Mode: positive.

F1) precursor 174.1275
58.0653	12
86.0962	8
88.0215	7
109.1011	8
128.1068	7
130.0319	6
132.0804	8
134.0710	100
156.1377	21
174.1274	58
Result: Ion formula C12H16N+; adduct and structure open. Some main peaks are unassigned, so the spectrum may be mixed. Elutes at 394 s.

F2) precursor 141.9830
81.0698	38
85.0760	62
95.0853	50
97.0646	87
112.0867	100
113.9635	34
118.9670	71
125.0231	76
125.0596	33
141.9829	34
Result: No formula scored well. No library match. Elutes at 404 s.

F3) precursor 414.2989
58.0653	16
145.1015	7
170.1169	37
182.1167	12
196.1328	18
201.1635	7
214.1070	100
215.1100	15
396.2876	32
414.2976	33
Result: Ion C26H40NO3+, likely [M+H]+ of C26H39NO3; structure open. Confidence 0.93. Elutes at 401 s.
Fragment ions: 58.0653: C3H8N+ | 145.1015: C11H13+ | 170.1169: C9H16NO2+ | 182.1167: C10H16NO2+ | 196.1328: C11H18NO2+ | 201.1635: C15H21+ | 396.2876: C26H38NO2+ loss of H2O | 414.2976: C26H40NO3+ precursor
Ranked candidates for C26H39NO3 [M+H]+: CC=C(C)C1C=CC2CC(C)CC(C)C2C1C(O)=C1C(=O)C(C(C)CC)N(C)C1=O (8%) | Trichobotrysin E, CC=C(C)C1C(C)=CC2CCCC(C)C2C1C(O)=C1C(=O)C(C(C)CC)N(C)C1=O (8%) | none of these (84%)

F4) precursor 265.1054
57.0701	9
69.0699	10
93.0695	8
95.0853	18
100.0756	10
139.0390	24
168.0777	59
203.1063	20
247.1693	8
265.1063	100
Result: Ion C14H17O5+, likely [M+H]+ of C14H16O5; structure open. Confidence 0.77. Elutes at 411 s.
Fragment ions: 57.0701: C4H9+ | 69.0699: C5H9+ | 93.0695: C7H9+ | 95.0853: C7H11+ | 139.0390: C7H7O3+ | 168.0777: C9H12O3+• | 203.1063: C13H15O2+ loss of CH2O3 | 265.1063: C14H17O5+ precursor
Ranked candidates for C14H16O5 [M+H]+: COc1cc(C(C)C2OC(=O)C=C2C)oc(=O)c1C (29%) | Infectopyrone, COc1cc(C(C)=CC(C)=CC(=O)O)oc(=O)c1C (4%) | none of these (67%)

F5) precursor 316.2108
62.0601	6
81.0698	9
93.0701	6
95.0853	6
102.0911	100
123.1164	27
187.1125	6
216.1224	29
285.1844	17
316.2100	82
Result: Ion C16H30NO5+, likely [M+H]+ of C16H29NO5; structure open. Confidence 0.71. Elutes at 379 s.
Fragment ions: 62.0601: C2H8NO+ | 81.0698: C6H9+ | 93.0701: C7H9+ | 95.0853: C7H11+ | 102.0911: C5H12NO+ | 123.1164: C9H15+ | 216.1224: C10H18NO4+ | 316.2100: C16H30NO5+ precursor
Ranked candidates for C16H29NO5 [M+H]+: COC(=O)CCC(=O)OCCN1C(C)(C)CC(O)CC1(C)C (44%) | none of these (56%)

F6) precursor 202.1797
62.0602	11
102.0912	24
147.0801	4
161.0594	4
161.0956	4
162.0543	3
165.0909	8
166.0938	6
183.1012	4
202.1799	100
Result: Likely 4-Hydroxy-1-(2-hydroxyethyl)-2,2,6,6-tetramethylpiperidine, CC1(C)CC(O)CC(C)(C)N1CCO (C11H23NO2, [M+H]+). Confidence 0.82. Elutes at 412 s.
Fragment ions: 62.0602: C2H8NO+ | 102.0912: C5H12NO+ | 202.1799: C11H24NO2+ precursor
Ranked candidates for C11H23NO2 [M+H]+: 4-Hydroxy-1-(2-hydroxyethyl)-2,2,6,6-tetramethylpiperidine, CC1(C)CC(O)CC(C)(C)N1CCO (82%) | none of these (18%)

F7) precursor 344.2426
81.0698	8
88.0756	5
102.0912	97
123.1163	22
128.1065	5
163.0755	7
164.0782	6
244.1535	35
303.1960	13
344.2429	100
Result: Ion C18H34NO5+, likely [M+H]+ of C18H33NO5; structure open. Likely class: Fatty Acyls. This scan alone may not settle the call. Confidence 0.90. Elutes at 407 s.
Fragment ions: 81.0698: C6H9+ | 88.0756: C4H10NO+ | 102.0912: C5H12NO+ | 123.1163: C9H15+ | 128.1065: C7H14NO+ | 163.0755: C10H11O2+ | 244.1535: C12H22NO4+ | 344.2429: C18H34NO5+ precursor
Ranked candidates for C18H33NO5 [M+H]+: CCCOC(=O)CCC(=O)OC1CC(C)(C)N(CCO)C(C)(C)C1 (in silico) (6%) | CC(C)OC(=O)CCC(=O)OC1CC(C)(C)N(CCO)C(C)(C)C1 (in silico) (4%) | none of these (90%)

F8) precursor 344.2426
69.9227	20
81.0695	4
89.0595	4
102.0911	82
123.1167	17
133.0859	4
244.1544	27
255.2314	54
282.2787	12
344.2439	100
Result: Ion formula probably C18H34NO5+. Confidence 0.51. Elutes at 380 s.
Fragment ions: 81.0695: C6H9+ | 102.0911: C5H12NO+ | 123.1167: C9H15+ | 244.1544: C12H22NO4+ | 255.2314: C16H31O2+ loss of C2H3NO3 | 344.2439: C18H34NO5+ precursor

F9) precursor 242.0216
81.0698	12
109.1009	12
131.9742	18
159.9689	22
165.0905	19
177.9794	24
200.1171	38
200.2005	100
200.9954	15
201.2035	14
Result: No formula scored well. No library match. Elutes at 387 s.

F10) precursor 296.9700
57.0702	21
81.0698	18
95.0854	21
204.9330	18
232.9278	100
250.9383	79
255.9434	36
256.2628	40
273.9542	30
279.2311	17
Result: Likely inorganic or metal-containing ion. Confidence 0.80. Elutes at 408 s.

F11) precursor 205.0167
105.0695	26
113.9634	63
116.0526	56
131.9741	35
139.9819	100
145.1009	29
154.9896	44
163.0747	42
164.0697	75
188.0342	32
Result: No formula scored well. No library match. Elutes at 402 s.

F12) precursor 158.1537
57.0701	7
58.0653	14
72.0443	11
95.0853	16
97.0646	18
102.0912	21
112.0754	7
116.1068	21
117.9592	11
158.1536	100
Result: Ion C9H20NO+, likely [M+H]+ of C9H19NO; structure open. Confidence 0.87. Elutes at 397 s.
Fragment ions: 57.0701: C4H9+ | 58.0653: C3H8N+ | 72.0443: C3H6NO+ loss of C6H14 | 95.0853: C7H11+ loss of C2H9NO | 102.0912: C5H12NO+ loss of C4H8 | 116.1068: C6H14NO+ loss of C3H6 | 158.1536: C9H20NO+ precursor

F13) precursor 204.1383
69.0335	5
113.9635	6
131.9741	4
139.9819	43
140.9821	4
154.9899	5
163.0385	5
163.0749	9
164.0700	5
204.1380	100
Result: Fragments with one fitting formula: 69.0335 C4H5O+. No formula scored well. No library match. Elutes at 383 s.

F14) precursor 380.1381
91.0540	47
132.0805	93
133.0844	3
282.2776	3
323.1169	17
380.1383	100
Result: Likely Benzomalvin B, CN1C(=O)c2ccccc2-n2c(nc3ccccc3c2=O)C1=Cc1ccccc1 (C24H17N3O2, [M+H]+). Likely class: Pyrimidodiazepines. Confidence 0.73. Elutes at 401 s.
Fragment ions: 91.0540: C7H7+ benzyl/tropylium | 132.0805: C9H10N+ | 323.1169: C22H15N2O+ loss of C2H3NO | 380.1383: C24H18N3O2+ precursor
Ranked candidates for C24H17N3O2 [M+H]+: Benzomalvin B, CN1C(=O)c2ccccc2-n2c(nc3ccccc3c2=O)C1=Cc1ccccc1 (73%) | none of these (27%)

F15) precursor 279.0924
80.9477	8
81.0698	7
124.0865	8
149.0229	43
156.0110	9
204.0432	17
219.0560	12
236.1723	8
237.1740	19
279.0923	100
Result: Ion formula C18H16OP+; adduct and structure open. This scan alone may not settle the call. Elutes at 399 s.

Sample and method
MS platform: Q Exactive
Sample: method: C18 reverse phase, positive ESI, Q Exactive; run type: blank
Project: Chemical and Genetic Fungal Diversity
